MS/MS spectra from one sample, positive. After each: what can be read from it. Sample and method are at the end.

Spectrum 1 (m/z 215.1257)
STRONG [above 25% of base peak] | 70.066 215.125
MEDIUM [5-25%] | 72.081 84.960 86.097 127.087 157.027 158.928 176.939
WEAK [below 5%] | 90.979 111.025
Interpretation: By mass alone: 86.097 C5H12N+, 72.081 C4H10N+, 70.066 C4H8N+. Often a marker: 86.097 (leucine or isoleucine immonium), 70.066 (proline immonium); isomers are possible. No formula scored well. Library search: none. RT = 2.2 min

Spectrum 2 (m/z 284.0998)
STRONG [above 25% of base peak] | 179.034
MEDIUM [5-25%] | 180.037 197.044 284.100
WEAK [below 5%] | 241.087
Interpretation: No formula scored well. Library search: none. RT = 3.4 min

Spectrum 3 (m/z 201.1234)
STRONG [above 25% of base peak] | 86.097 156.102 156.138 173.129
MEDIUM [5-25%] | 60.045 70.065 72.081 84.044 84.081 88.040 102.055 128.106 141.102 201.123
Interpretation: C9H17N2O3+; most likely C9H16N2O3 as [M+H]+. No structure assigned. Class: Carboxylic acids and derivatives. (p = 0.83). RT = 0.5 min.
Possible structures for C9H16N2O3 [M+H]+ (probability): Cyclo-(Ile-Ser), CCC(C)C1NC(=O)C(CO)NC1=O, p=0.15; CC(C)CC1N=C(O)C(CO)N=C1O, p=0.15; other, p=0.70
Peak assignments: 60.045: C2H6NO+; 70.065: C4H8N+; 72.081: C4H10N+; 84.044: C4H6NO+; 84.081: C5H10N+; 86.097: C5H12N+; 88.040: C3H6NO2+; 102.055: C4H8NO2+ loss of C5H9NO; 128.106: C7H14NO+ loss of C2H3NO2; 141.102: C7H13N2O+ loss of C2H4O2; 156.102: C8H14NO2+ loss of CH3NO; 173.129: C8H17N2O2+ loss of CO; 201.123: C9H17N2O3+ precursor

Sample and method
Species: Rattus
Acquired on: Q Exactive
Preparation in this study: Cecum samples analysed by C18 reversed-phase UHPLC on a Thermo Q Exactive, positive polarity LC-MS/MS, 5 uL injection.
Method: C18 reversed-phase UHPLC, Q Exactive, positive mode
Material: cecum
Title: SEED - Rat Cecum
